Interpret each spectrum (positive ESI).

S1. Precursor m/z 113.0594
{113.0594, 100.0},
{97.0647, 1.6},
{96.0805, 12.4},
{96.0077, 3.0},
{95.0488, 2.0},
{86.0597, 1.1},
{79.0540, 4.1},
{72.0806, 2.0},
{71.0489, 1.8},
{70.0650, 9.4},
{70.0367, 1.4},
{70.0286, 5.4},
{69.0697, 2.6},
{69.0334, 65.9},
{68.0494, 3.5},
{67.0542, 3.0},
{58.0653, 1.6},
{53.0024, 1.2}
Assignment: Low-mass fragments fit 79.0540 C6H7+, 70.0286 C3H4NO+, 69.0334 C4H5O+, 68.0494 C4H6N+. Formula: undetermined. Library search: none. RT 5.7 min.

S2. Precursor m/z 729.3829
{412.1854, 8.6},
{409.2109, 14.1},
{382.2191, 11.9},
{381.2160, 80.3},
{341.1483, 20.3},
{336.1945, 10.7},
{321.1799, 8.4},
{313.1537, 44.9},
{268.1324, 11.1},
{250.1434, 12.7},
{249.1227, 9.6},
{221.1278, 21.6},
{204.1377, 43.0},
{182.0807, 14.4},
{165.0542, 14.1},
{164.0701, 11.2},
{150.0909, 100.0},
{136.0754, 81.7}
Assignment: Low-mass fragments fit 150.0909 C9H12NO+, 136.0754 C8H10NO+. Often a marker: 136.0754 (tyrosine immonium); isomers are possible. Formula: undetermined. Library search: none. RT 5.7 min.

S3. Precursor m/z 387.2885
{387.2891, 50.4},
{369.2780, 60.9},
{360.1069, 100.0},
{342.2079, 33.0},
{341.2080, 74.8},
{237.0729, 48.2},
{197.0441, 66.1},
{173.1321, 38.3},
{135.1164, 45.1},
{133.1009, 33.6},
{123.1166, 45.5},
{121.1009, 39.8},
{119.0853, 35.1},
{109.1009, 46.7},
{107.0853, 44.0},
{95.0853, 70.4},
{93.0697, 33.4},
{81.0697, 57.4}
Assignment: Composition C25H39O3+; not identified further. RT 5.5 min.
Fragment ions: 81.0697 C6H9+ | 93.0697 C7H9+ | 95.0853 C7H11+ | 107.0853 C8H11+ | 109.1009 C8H13+ | 119.0853 C9H11+ | 121.1009 C9H13+ | 123.1166 C9H15+ | 133.1009 C10H13+ | 135.1164 C10H15+ | 173.1321 C13H17+ | 369.2780 C25H37O2+ (loss of H2O) | 387.2891 C25H39O3+ precursor

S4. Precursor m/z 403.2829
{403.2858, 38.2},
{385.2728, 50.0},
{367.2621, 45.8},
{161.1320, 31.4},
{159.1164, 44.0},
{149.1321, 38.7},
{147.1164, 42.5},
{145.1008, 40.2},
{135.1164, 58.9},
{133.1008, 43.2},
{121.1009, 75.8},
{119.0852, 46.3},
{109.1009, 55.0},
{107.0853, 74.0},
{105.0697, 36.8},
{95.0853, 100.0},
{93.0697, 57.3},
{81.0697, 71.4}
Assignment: [M+H]+ of C25H38O4; best candidate, uncertain: terpestacin, CC1=CCC2(C)C(=O)C(O)=C(C(C)CO)C2CC=C(C)C(O)CCC(C)=CCC1. RT 5.7 min.
Fragment ions: 81.0697 C6H9+ | 93.0697 C7H9+ | 95.0853 C7H11+ | 105.0697 C8H9+ | 107.0853 C8H11+ | 109.1009 C8H13+ | 119.0852 C9H11+ | 121.1009 C9H13+ | 133.1008 C10H13+ | 135.1164 C10H15+ | 145.1008 C11H13+ | 147.1164 C11H15+ | 149.1321 C11H17+ | 159.1164 C12H15+ | 161.1320 C12H17+ | 367.2621 C25H35O2+ (loss of 2 H2O) | 385.2728 C25H37O3+ (loss of H2O) | 403.2858 C25H39O4+ precursor
Ranked candidates for C25H38O4 [M+H]+: terpestacin, CC1=CCC2(C)C(=O)C(O)=C(C(C)CO)C2CC=C(C)C(O)CCC(C)=CCC1, p=51% | not listed, p=49%

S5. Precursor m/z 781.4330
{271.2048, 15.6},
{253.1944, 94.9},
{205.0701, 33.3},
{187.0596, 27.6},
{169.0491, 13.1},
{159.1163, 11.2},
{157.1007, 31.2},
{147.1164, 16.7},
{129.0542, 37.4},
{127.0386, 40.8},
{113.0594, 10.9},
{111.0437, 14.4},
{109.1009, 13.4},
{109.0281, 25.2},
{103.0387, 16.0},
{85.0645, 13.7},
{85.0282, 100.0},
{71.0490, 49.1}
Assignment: C41H65O14+; most likely C41H64O14 as [M+H]+. No structure assigned. Class: Steroids and steroid derivatives. RT 5.6 min.
Fragment ions: 71.0490 C4H7O+ | 85.0282 C4H5O2+ | 85.0645 C5H9O+ | 103.0387 C4H7O3+ | 109.0281 C6H5O2+ | 109.1009 C8H13+ | 111.0437 C6H7O2+ | 113.0594 C6H9O2+ | 127.0386 C6H7O3+ | 129.0542 C6H9O3+ | 147.1164 C11H15+ | 157.1007 C12H13+ | 159.1163 C12H15+ | 169.0491 C8H9O4+ | 187.0596 C8H11O5+ | 205.0701 C8H13O6+ | 253.1944 C19H25+ | 271.2048 C19H27O+

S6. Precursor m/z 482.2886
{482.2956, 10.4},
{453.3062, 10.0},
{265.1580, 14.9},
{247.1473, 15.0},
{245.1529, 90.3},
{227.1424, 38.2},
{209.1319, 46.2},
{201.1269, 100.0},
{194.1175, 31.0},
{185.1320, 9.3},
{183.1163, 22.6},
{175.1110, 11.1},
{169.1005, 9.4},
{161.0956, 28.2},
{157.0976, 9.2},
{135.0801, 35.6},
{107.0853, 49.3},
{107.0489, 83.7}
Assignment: Ion formula probably C29H40NO5+. This scan alone may not settle the call. RT 5.6 min.
Fragment ions: 107.0489 C7H7O+ | 107.0853 C8H11+ | 135.0801 C9H11O+ | 161.0956 C11H13O+ | 169.1005 C13H13+ | 175.1110 C12H15O+ | 183.1163 C14H15+ | 185.1320 C14H17+ | 194.1175 C11H16NO2+ | 201.1269 C14H17O+ | 209.1319 C16H17+ | 227.1424 C16H19O+ | 245.1529 C16H21O2+ | 247.1473 C19H19+ | 265.1580 C19H21O+

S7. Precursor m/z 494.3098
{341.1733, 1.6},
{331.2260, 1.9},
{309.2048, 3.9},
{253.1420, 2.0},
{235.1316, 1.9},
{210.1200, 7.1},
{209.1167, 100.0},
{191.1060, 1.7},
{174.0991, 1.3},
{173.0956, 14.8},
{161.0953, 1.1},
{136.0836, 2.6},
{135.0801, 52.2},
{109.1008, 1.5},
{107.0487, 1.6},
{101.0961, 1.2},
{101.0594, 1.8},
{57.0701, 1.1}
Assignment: Likely CCCCOCCOCC(O)COc1ccc(C(C)(C)c2ccc(OCC(O)CO)cc2)cc1 (C27H40O7, [M+NH4]+). RT 5.7 min.
Fragment ions: 135.0801 C9H11O+ | 173.0956 C12H13O+ | 209.1167 C12H17O3+ from *C(C)(C)c1ccc(OCC(O)CO)cc1
Ranked candidates for C27H40O7 [M+NH4]+: CCCCOCCOCC(O)COc1ccc(C(C)(C)c2ccc(OCC(O)CO)cc2)cc1, p=78% | not listed, p=22%

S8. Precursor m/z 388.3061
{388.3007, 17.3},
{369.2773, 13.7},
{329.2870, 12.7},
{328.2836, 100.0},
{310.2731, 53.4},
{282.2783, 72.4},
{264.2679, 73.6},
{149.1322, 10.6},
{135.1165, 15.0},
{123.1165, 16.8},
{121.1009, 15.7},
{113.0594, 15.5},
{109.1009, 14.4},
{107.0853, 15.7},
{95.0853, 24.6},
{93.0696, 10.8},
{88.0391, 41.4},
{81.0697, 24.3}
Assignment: C21H42NO5+; most likely C21H41NO5 as [M+H]+. No structure assigned. RT 5.7 min.
Fragment ions: 81.0697 C6H9+ | 88.0391 C3H6NO2+ | 93.0696 C7H9+ | 95.0853 C7H11+ | 107.0853 C8H11+ | 109.1009 C8H13+ | 113.0594 C6H9O2+ | 121.1009 C9H13+ | 123.1165 C9H15+ | 135.1165 C10H15+ | 149.1322 C11H17+ | 264.2679 C18H34N+ | 282.2783 C18H36NO+ | 310.2731 C19H36NO2+ (loss of C2H6O3) | 328.2836 C19H38NO3+ (loss of C2H4O2) | 388.3007 C21H42NO5+ precursor

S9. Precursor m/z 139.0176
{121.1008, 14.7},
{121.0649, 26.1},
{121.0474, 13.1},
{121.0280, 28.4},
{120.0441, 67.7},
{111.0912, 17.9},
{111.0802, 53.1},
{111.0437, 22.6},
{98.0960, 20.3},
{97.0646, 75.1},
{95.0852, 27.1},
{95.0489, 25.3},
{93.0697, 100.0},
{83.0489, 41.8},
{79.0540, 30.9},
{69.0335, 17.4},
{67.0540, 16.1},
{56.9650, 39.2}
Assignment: Probably not a sample metabolite as such: calcium adduct ion, CaC4H7N2O+. This scan alone may not settle the call. RT 5.5 min.

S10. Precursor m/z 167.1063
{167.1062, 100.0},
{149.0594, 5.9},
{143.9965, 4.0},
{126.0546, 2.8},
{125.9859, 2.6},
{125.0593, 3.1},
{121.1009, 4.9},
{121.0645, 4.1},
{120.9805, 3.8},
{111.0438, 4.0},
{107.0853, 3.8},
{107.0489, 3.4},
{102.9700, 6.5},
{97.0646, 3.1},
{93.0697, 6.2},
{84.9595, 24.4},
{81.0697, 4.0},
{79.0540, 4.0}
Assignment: Ion formula probably C10H15O2+. RT 5.7 min.

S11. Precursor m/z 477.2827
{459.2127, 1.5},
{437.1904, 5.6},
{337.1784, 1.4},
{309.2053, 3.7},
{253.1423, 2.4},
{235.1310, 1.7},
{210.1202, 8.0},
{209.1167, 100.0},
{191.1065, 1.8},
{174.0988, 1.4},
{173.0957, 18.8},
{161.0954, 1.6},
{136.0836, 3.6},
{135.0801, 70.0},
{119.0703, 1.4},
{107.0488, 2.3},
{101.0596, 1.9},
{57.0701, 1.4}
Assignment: Likely CCCCOCCOCC(O)COc1ccc(C(C)(C)c2ccc(OCC(O)CO)cc2)cc1 (C27H40O7, [M+H]+). Class: Benzene and substituted derivatives. RT 5.7 min.
Fragment ions: 135.0801 C9H11O+ | 173.0957 C12H13O+ | 209.1167 C12H17O3+ from *C(C)(C)c1ccc(OCC(O)CO)cc1
Ranked candidates for C27H40O7 [M+H]+: CCCCOCCOCC(O)COc1ccc(C(C)(C)c2ccc(OCC(O)CO)cc2)cc1, p=74% | not listed, p=26%

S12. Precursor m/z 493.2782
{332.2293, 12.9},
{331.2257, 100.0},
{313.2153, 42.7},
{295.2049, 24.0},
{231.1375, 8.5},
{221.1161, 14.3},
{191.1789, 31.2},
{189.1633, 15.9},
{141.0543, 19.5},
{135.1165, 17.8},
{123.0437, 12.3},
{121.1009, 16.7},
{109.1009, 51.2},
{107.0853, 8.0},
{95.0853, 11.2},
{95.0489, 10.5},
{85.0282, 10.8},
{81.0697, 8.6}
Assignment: C27H41O8+; most likely C27H40O8 as [M+H]+. No structure assigned. RT 5.5 min.
Fragment ions: 81.0697 C6H9+ | 85.0282 C4H5O2+ | 95.0489 C6H7O+ | 95.0853 C7H11+ | 107.0853 C8H11+ | 109.1009 C8H13+ | 121.1009 C9H13+ | 123.0437 C7H7O2+ | 135.1165 C10H15+ | 141.0543 C7H9O3+ | 189.1633 C14H21+ | 191.1789 C14H23+ | 221.1161 C13H17O3+ | 231.1375 C15H19O2+ | 295.2049 C21H27O+ | 313.2153 C21H29O2+ | 331.2257 C21H31O3+

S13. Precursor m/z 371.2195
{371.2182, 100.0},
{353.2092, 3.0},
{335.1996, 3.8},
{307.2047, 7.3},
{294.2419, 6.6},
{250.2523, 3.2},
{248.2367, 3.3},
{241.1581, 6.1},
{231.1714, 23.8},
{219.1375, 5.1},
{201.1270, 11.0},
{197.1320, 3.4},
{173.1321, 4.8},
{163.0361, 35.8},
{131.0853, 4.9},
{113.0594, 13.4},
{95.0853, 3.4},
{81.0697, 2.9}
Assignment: Ion formula probably C21H32NaO4+. RT 5.5 min.
Fragment ions: 81.0697 C6H9+ | 95.0853 C7H11+ | 113.0594 C6H9O2+ | 131.0853 C10H11+ | 163.0361 C7H8NaO3+ | 173.1321 C13H17+ | 197.1320 C15H17+ | 201.1270 C14H17O+ | 219.1375 C14H19O2+ | 231.1714 C14H24NaO+ | 241.1581 C17H21O+ | 371.2182 C21H32NaO4+ precursor

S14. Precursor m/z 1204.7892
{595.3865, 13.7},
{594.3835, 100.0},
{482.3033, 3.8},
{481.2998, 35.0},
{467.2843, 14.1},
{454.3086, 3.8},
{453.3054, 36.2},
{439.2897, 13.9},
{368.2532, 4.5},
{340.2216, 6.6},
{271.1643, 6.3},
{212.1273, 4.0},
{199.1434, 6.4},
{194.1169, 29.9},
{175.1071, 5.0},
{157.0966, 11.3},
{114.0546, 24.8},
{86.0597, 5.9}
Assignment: C60H106N11O14+; most likely C30H51N5O7 as [2M+NH4]+. No structure assigned. Another ion of the same compound would help confirm this. RT 5.5 min.
Fragment ions: 86.0597 C4H8NO+ | 114.0546 C5H8NO2+ | 157.0966 C7H13N2O2+ | 175.1071 C7H15N2O3+ | 194.1169 C11H16NO2+ | 199.1434 C10H19N2O2+ | 212.1273 C11H18NO3+ | 271.1643 C13H23N2O4+ | 340.2216 C17H30N3O4+ | 368.2532 C19H34N3O4+

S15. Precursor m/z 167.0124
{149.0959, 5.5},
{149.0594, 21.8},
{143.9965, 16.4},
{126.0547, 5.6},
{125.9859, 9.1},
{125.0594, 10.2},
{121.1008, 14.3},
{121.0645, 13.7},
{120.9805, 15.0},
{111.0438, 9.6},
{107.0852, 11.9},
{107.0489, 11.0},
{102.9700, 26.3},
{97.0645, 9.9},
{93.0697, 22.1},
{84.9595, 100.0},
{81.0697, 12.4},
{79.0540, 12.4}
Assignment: Probably not a sample metabolite as such: calcium adduct ion, CaC5H7N2O2+. This scan alone may not settle the call. RT 5.7 min.

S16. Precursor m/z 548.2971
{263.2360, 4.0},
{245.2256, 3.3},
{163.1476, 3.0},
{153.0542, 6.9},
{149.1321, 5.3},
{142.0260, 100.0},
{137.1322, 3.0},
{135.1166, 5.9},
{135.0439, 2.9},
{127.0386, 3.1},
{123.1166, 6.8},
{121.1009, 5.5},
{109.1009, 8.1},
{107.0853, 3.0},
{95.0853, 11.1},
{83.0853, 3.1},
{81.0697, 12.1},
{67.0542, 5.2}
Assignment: [M+H]+ of C26H46NO9P; best candidate, uncertain: AKML D, CC1CCCC=CCCCCCCCCC(O)C(O)C2OC2C(OP(=O)(O)OCCN)CC=CC(=O)O1. RT 5.5 min.
Fragment ions: 67.0542 C5H7+ | 81.0697 C6H9+ | 95.0853 C7H11+ | 109.1009 C8H13+ | 121.1009 C9H13+ | 123.1166 C9H15+ | 135.1166 C10H15+ | 142.0260 C2H9NO4P+ | 149.1321 C11H17+ | 153.0542 C8H9O3+ | 263.2360 C18H31O+
Ranked candidates for C26H46NO9P [M+H]+: AKML D, CC1CCCC=CCCCCCCCCC(O)C(O)C2OC2C(OP(=O)(O)OCCN)CC=CC(=O)O1, p=67% | not listed, p=33%

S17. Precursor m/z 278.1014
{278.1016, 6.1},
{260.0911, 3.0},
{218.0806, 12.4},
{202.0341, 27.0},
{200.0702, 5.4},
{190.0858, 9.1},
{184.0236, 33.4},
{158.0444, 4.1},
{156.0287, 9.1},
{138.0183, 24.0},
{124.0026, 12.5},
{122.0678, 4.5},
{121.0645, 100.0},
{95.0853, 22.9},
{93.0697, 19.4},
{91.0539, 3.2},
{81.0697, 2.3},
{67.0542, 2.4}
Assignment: Likely MCA17-1, CC=CC=CC=CC(O)=C1C(=O)NC(CC(=O)O)C1=O (C14H15NO5, [M+H]+). RT 5.5 min.
Fragment ions: 93.0697 C7H9+ from *C=CC=CC=CC | 95.0853 C7H11+ from *C=CC=CC=CC | 121.0645 C8H9O+ | 138.0183 C6H4NO3+ | 156.0287 C6H6NO4+ | 158.0444 C6H8NO4+ | 184.0236 C7H6NO5+ from *C(O)=C1C(=O)NC(CC(=O)O)C1=O | 190.0858 C11H12NO2+ (loss of C3H4O3) | 200.0702 C12H10NO2+ (loss of C2H6O3) | 218.0806 C12H12NO3+ from *C1NC(=O)C(=C(O)C=CC=CC=CC)C1=O | 278.1016 C14H16NO5+ precursor
Ranked candidates for C14H15NO5 [M+H]+: MCA17-1, CC=CC=CC=CC(O)=C1C(=O)NC(CC(=O)O)C1=O, p=74% | not listed, p=26%

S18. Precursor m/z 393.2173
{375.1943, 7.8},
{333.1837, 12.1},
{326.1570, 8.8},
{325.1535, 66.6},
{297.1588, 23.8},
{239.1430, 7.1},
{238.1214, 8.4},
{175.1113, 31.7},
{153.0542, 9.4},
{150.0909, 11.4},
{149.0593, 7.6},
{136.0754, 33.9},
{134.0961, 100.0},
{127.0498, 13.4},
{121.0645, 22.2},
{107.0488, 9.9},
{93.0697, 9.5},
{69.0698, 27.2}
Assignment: Likely Alternarizine A, CC(C)=CCOc1ccc(CC2NC(=O)C(Cc3ccccc3)N(C)C2=O)cc1 or a close isomer (C24H28N2O3, [M+H]+). Class: Carboxylic acids and derivatives. RT 5.5 min.
Fragment ions: 69.0698 C5H9+ | 93.0697 C7H9+ | 107.0488 C7H7O+ | 121.0645 C8H9O+ | 127.0498 C5H7N2O2+ | 134.0961 C9H12N+ | 136.0754 C8H10NO+ | 149.0593 C9H9O2+ | 150.0909 C9H12NO+ | 153.0542 C8H9O3+ | 175.1113 C12H15O+ | 238.1214 C16H16NO+ | 239.1430 C17H19O+ | 297.1588 C18H21N2O2+ (loss of C6H8O) | 325.1535 C19H21N2O3+ (loss of C5H8) | 333.1837 C23H25O2+ (loss of CH4N2O)
Ranked candidates for C24H28N2O3 [M+H]+: Alternarizine A, CC(C)=CCOc1ccc(CC2NC(=O)C(Cc3ccccc3)N(C)C2=O)cc1, p=70% | not listed, p=30%

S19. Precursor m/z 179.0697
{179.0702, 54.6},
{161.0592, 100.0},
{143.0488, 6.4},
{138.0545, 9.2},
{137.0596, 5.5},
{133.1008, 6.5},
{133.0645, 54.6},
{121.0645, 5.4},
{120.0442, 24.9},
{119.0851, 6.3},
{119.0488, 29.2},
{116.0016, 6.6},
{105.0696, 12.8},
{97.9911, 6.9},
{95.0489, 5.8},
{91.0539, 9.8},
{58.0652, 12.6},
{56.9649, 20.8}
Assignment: C10H11O3+; most likely C10H10O3 as [M+H]+. No structure assigned. RT 5.7 min.
Fragment ions: 91.0539 C7H7+ (loss of C3H4O3) | 95.0489 C6H7O+ (loss of C4H4O2) | 105.0696 C8H9+ (loss of C2H2O3) | 119.0488 C8H7O+ (loss of C2H4O2) | 121.0645 C8H9O+ (loss of C2H2O2) | 133.0645 C9H9O+ (loss of CH2O2) | 137.0596 C8H9O2+ (loss of C2H2O) | 143.0488 C10H7O+ (loss of 2 H2O) | 161.0592 C10H9O2+ (loss of H2O) | 179.0702 C10H11O3+ precursor

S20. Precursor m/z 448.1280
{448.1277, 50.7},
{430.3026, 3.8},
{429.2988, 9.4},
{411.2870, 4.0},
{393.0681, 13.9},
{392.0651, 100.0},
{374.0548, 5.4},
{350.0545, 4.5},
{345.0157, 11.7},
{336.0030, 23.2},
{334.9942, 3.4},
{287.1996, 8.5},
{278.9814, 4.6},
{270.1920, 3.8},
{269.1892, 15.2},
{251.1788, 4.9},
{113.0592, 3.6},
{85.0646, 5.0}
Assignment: Reads as metal adduct ion. RT 5.6 min.

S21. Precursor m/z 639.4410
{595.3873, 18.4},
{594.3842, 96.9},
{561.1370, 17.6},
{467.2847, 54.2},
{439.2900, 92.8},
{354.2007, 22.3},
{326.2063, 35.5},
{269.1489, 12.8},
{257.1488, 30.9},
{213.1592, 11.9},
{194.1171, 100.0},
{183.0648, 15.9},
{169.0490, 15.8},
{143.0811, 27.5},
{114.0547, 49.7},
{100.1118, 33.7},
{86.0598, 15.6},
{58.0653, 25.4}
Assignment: C32H59N6O7+; most likely C32H55N5O7 as [M+NH4]+. No structure assigned. RT 5.7 min.
Fragment ions: 58.0653 C3H8N+ | 86.0598 C4H8NO+ | 100.1118 C6H14N+ | 114.0547 C5H8NO2+ | 143.0811 C6H11N2O2+ | 169.0490 C8H9O4+ | 183.0648 C9H11O4+ | 194.1171 C11H16NO2+ | 213.1592 C11H21N2O2+ | 257.1488 C12H21N2O4+ | 269.1489 C13H21N2O4+ | 326.2063 C16H28N3O4+ | 354.2007 C17H28N3O5+ | 439.2900 C22H39N4O5+ | 467.2847 C23H39N4O6+ | 594.3842 C30H52N5O7+ (loss of C2H7N)

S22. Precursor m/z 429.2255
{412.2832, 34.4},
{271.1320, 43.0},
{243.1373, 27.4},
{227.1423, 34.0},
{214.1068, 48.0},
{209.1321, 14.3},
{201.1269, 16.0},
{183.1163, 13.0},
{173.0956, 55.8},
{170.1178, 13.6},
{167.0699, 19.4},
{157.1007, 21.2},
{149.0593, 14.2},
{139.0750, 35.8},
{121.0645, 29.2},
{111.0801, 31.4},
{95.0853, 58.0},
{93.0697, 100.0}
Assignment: C25H33O6+; most likely C25H32O6 as [M+H]+. No structure assigned. RT 5.5 min.
Fragment ions: 93.0697 C7H9+ | 95.0853 C7H11+ | 111.0801 C7H11O+ | 121.0645 C8H9O+ | 139.0750 C8H11O2+ | 149.0593 C9H9O2+ | 157.1007 C12H13+ | 167.0699 C9H11O3+ | 173.0956 C12H13O+ | 183.1163 C14H15+ | 201.1269 C14H17O+ | 209.1321 C16H17+ | 227.1423 C16H19O+ | 243.1373 C16H19O2+ | 271.1320 C17H19O3+

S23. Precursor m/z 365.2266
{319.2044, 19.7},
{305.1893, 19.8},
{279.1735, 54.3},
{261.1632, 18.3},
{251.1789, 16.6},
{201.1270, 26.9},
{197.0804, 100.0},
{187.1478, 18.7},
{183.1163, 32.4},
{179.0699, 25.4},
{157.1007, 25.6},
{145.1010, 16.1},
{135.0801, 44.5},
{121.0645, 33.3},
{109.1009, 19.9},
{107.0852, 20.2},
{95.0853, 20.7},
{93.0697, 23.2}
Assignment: Low-mass fragments fit 157.1007 C12H13+, 145.1010 C11H13+, 135.0801 C9H11O+, 121.0645 C8H9O+, 109.1009 C8H13+, 107.0852 C8H11+, 95.0853 C7H11+, 93.0697 C7H9+. Formula: undetermined. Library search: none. RT 5.5 min.

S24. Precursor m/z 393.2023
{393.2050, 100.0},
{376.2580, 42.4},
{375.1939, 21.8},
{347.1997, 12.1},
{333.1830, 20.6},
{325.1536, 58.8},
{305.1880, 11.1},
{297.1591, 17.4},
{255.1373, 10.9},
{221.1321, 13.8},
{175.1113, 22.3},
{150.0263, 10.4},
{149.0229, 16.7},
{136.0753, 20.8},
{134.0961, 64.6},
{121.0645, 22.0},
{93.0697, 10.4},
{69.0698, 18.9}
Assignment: Low-mass fragments fit 136.0753 C8H10NO+, 134.0961 C9H12N+, 121.0645 C8H9O+, 93.0697 C7H9+, 69.0698 C5H9+. Often a marker: 136.0753 (tyrosine immonium); isomers are possible. Formula: undetermined. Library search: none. RT 5.6 min.

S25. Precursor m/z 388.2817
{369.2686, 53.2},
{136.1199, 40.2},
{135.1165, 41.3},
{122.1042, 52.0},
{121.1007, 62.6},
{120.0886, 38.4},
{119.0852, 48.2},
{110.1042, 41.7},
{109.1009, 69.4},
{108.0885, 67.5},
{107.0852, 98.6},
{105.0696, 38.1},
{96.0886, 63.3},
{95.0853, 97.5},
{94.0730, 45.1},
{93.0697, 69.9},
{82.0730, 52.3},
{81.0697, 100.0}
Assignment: Low-mass fragments fit 135.1165 C10H15+, 121.1007 C9H13+, 119.0852 C9H11+, 109.1009 C8H13+, 107.0852 C8H11+, 105.0696 C8H9+, 95.0853 C7H11+, 93.0697 C7H9+, 81.0697 C6H9+. Formula: undetermined. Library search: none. RT 5.6 min.

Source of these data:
Organism or sample type: Alternaria
Acquired on: Q Exactive
Preparation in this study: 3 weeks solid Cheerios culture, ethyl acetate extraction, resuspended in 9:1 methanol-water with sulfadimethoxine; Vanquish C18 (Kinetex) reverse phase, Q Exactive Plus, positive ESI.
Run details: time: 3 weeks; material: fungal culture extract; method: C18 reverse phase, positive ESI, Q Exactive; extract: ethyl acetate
Data set: Chemical and Genetic Fungal Diversity
